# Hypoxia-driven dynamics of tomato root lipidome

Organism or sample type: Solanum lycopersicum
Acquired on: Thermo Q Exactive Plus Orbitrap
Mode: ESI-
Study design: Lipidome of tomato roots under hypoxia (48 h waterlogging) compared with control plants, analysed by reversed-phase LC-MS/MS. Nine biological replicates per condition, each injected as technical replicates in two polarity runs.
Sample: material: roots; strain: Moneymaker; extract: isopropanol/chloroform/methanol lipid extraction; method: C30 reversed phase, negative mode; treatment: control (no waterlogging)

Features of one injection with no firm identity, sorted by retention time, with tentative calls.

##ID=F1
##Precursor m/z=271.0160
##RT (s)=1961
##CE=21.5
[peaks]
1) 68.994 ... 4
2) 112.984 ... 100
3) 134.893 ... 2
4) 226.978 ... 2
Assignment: Reads as inorganic or metal-containing ion. (p = 0.80)

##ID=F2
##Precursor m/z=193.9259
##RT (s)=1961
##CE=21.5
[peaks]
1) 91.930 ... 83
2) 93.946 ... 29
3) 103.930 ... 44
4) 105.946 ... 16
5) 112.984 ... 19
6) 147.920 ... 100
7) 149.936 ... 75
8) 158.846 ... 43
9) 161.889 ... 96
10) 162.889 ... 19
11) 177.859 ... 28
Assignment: Reads as inorganic or metal-containing ion. (p = 0.80) The spectrum may be mixed.

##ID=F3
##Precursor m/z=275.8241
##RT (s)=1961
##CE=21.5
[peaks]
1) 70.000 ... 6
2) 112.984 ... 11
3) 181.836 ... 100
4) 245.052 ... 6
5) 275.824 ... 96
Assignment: Reads as inorganic or metal-containing ion. (p = 0.80)

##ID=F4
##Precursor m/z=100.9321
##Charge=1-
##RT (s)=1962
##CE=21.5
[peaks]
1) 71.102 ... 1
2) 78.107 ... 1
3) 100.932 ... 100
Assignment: Reads as inorganic or metal-containing ion. A better scan would help confirm this. (p = 0.78)

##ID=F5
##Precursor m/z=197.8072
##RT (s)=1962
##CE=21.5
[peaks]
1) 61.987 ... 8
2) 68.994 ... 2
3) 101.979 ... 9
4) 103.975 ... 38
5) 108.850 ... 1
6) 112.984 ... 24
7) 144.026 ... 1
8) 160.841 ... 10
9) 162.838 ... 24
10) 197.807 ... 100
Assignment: Reads as inorganic or metal-containing ion. (p = 0.80)

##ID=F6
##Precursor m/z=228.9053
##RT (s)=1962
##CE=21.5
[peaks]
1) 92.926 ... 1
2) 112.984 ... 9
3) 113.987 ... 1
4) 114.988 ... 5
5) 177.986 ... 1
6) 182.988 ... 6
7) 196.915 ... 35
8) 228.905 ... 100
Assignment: Reads as inorganic or metal-containing ion. (p = 0.80)

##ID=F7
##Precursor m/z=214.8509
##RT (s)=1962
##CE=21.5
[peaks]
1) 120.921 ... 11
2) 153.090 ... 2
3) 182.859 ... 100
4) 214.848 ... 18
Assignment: Reads as inorganic or metal-containing ion. A better scan would help confirm this. (p = 0.78) The spectrum may be mixed.

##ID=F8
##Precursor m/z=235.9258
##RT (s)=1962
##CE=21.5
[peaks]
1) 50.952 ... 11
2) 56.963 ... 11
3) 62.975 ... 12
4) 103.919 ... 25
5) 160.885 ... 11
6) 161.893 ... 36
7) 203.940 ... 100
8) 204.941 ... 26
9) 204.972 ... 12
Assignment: Reads as inorganic or metal-containing ion. (p = 0.80)

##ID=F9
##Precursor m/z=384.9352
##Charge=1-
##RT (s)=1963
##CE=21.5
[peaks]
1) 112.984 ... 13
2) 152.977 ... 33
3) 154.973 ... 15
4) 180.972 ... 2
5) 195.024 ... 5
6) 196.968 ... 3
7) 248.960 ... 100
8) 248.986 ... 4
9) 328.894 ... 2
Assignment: Reads as inorganic or metal-containing ion. (p = 0.80)

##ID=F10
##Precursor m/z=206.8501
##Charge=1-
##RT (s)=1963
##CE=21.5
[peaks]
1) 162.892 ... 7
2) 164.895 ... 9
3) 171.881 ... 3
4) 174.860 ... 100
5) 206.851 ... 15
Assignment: Reads as inorganic or metal-containing ion. (p = 0.80)

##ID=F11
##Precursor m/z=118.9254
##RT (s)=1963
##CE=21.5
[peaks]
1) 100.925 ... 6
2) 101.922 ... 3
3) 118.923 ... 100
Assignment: Reads as inorganic or metal-containing ion. A better scan would help confirm this. (p = 0.78)

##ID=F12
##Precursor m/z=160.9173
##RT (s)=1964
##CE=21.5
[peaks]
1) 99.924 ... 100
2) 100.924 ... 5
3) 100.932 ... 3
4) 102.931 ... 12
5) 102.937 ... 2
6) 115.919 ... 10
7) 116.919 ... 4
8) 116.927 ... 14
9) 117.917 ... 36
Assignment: Reads as inorganic or metal-containing ion. (p = 0.80) The spectrum may be mixed.

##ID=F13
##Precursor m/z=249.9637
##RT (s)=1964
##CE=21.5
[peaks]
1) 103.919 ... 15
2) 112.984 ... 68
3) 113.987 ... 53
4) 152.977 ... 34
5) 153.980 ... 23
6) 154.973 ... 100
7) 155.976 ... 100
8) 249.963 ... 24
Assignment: Reads as inorganic or metal-containing ion. (p = 0.80)

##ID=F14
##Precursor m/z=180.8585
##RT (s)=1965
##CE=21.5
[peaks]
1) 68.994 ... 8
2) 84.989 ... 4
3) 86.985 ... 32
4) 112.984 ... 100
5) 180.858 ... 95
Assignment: Reads as inorganic or metal-containing ion. (p = 0.80) The spectrum may be mixed.

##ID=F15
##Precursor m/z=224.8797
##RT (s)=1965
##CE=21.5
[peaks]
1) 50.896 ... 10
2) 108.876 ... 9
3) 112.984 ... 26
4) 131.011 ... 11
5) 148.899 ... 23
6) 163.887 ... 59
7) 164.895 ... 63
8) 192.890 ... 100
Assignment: Reads as inorganic or metal-containing ion. (p = 0.80)

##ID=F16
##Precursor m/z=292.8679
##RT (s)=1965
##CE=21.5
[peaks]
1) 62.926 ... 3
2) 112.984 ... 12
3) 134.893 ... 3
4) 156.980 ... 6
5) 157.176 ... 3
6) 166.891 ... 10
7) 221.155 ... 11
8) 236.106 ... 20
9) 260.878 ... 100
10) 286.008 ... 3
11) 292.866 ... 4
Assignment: Reads as inorganic or metal-containing ion. (p = 0.80)

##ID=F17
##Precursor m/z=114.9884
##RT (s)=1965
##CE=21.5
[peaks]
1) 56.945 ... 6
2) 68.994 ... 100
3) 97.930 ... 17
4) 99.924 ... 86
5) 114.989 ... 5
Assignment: Reads as inorganic or metal-containing ion. A better scan would help confirm this. (p = 0.78) The spectrum may be mixed.

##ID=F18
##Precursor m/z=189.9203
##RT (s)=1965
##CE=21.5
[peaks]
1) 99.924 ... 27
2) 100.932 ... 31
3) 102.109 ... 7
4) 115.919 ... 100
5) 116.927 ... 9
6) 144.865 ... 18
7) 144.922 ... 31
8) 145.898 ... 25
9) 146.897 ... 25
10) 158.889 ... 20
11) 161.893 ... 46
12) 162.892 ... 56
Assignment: Reads as inorganic or metal-containing ion. (p = 0.80)

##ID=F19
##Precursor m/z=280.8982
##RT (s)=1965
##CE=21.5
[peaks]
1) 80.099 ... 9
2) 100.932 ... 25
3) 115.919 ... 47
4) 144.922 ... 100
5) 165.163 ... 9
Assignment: Reads as inorganic or metal-containing ion. (p = 0.80)

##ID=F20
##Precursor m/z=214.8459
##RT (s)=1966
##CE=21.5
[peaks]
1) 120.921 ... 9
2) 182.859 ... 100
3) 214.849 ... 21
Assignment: Reads as inorganic or metal-containing ion. A better scan would help confirm this. (p = 0.78) The spectrum may be mixed.

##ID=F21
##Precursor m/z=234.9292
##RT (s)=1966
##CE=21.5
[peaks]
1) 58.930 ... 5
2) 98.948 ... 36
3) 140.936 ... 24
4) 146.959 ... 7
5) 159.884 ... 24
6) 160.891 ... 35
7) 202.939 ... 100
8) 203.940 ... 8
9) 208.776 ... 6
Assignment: Reads as inorganic or metal-containing ion. (p = 0.80)

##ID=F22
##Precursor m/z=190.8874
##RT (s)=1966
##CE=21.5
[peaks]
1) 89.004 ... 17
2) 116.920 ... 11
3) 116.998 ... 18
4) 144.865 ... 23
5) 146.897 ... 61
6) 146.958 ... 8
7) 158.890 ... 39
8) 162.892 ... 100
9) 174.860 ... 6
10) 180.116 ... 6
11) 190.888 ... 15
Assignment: Reads as inorganic or metal-containing ion. (p = 0.80)

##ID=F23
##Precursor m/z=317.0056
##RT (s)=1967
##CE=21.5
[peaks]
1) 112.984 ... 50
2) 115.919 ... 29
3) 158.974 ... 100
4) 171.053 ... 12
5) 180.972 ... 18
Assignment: Reads as inorganic or metal-containing ion. (p = 0.80)

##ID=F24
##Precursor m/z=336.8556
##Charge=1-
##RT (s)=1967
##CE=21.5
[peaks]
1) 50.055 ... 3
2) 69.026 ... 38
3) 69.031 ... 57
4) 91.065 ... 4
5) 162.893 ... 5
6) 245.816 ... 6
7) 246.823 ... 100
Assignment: Reads as inorganic or metal-containing ion. A better scan would help confirm this. (p = 0.78)

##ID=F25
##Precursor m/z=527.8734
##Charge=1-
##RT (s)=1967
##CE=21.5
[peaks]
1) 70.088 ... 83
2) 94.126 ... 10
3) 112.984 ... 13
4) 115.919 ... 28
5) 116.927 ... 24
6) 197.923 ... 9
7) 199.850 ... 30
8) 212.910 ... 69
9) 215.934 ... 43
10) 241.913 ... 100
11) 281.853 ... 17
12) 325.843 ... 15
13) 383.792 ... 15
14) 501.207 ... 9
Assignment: Reads as inorganic or metal-containing ion. (p = 0.80)

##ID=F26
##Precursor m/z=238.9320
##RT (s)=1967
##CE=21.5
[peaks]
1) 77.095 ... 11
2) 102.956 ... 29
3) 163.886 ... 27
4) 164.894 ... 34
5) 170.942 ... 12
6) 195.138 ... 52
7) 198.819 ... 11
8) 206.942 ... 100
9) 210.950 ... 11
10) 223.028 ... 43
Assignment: Reads as inorganic or metal-containing ion. (p = 0.80)

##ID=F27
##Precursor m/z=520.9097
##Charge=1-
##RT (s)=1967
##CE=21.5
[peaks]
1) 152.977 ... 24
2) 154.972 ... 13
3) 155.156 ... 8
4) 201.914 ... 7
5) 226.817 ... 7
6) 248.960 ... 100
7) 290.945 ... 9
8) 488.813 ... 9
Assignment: Reads as inorganic or metal-containing ion. (p = 0.80)

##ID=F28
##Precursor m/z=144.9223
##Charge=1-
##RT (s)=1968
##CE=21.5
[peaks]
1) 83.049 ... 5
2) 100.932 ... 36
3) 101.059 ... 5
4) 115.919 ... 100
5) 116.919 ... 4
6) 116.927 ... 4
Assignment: Reads as inorganic or metal-containing ion. (p = 0.80)

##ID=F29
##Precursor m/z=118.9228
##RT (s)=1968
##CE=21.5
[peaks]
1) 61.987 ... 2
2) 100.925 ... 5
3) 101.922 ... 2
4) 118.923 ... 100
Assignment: Reads as inorganic or metal-containing ion. A better scan would help confirm this. (p = 0.78)
